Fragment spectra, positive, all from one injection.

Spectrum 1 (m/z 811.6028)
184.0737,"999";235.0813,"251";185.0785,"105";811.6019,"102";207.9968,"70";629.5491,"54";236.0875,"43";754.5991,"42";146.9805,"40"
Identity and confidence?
Probably PC 38:4, C46H84NO8P, as [M+H]+. The selected precursor is its M+1 isotope peak. Estimated probability 0.80. Eluted at 576 s.

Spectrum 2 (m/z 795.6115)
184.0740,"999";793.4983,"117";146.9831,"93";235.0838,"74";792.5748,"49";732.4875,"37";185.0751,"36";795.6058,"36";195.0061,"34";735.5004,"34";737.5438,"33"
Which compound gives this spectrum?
Probably PC O-38:5, C46H84NO7P, as [M+H]+. The selected precursor is its M+1 isotope peak. Estimated probability 0.80. Eluted at 544 s.

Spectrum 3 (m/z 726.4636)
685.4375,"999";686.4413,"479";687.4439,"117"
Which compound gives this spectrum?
Candidate ion formulas, none certain: C35H68NO14+ (95% of fragment height). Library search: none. Eluted at 705 s.

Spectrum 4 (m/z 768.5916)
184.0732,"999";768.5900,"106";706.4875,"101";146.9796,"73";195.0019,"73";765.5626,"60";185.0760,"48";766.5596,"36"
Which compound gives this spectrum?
Ion formula probably C44H83NO7P+. This ion alone may not settle the call. Estimated probability 0.70. Eluted at 492 s.

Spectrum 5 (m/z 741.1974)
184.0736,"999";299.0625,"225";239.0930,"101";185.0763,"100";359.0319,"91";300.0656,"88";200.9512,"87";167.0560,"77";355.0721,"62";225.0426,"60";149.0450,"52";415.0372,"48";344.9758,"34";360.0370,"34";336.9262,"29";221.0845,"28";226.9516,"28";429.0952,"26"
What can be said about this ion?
Likely siloxane background ion. A better scan would help confirm this. Estimated probability 0.93. Eluted at 628 s.

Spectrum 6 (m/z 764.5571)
184.0735,"999";705.4833,"139" C39H71NaO7P+ (loss of C3H9N);764.5582,"103" precursor;146.9827,"89";279.2706,"42";706.4874,"42";185.0789,"35";124.9985,"27";581.4865,"25"
What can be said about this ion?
Ion formula probably C42H80NNaO7P+. Estimated probability 0.64. Eluted at 548 s.

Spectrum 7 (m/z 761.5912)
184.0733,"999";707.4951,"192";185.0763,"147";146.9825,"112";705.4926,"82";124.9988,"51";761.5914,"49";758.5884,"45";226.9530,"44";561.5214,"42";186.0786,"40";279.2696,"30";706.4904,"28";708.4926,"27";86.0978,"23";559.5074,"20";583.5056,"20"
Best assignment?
[M+H]+ of PC 34:1, C42H82NO8P. The selected precursor is its M+1 isotope peak. Estimated probability 0.93. Eluted at 580 s.

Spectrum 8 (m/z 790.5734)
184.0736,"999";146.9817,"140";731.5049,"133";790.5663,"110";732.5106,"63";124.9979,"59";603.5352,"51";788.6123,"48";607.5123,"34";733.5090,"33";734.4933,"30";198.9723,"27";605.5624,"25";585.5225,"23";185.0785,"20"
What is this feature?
Ion formula probably C44H82NNaO7P+. Likely class: Glycerophospholipids. Estimated probability 0.74. Eluted at 595 s.

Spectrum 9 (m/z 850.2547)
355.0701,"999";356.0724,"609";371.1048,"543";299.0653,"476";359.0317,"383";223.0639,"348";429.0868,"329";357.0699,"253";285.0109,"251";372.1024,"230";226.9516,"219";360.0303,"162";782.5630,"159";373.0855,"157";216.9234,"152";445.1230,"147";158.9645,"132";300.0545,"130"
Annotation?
Likely siloxane background ion. Estimated probability 0.95. Eluted at 654 s.

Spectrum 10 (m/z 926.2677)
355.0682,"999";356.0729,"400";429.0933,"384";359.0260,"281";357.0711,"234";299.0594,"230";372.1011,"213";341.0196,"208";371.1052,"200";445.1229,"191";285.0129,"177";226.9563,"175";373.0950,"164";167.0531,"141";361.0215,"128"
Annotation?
Likely siloxane background ion. Estimated probability 0.95. Eluted at 682 s.

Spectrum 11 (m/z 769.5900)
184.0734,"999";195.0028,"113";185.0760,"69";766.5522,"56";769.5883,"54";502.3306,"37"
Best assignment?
Tentatively the lipid PC O-36:4 (C44H82NO7P, [M+H]+). The selected precursor is its M+1 isotope peak. Estimated probability 0.68. Eluted at 490 s.

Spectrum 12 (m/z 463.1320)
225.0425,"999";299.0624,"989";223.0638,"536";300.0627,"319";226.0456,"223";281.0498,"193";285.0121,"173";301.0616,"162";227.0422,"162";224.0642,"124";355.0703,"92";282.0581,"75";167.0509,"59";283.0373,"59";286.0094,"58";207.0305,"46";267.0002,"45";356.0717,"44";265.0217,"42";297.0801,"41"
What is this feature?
Formula: undetermined. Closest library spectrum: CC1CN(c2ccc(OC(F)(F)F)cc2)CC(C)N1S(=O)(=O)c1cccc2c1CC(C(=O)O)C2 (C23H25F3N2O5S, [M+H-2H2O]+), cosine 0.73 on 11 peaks; too weak to name it. Eluted at 495 s.

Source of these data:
MS platform: maXis
This injection: run type: blank; method: C18 RP-UHPLC, positive ESI, maXis Impact
Dataset: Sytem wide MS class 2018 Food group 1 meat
Keywords: meat, food, GFOP
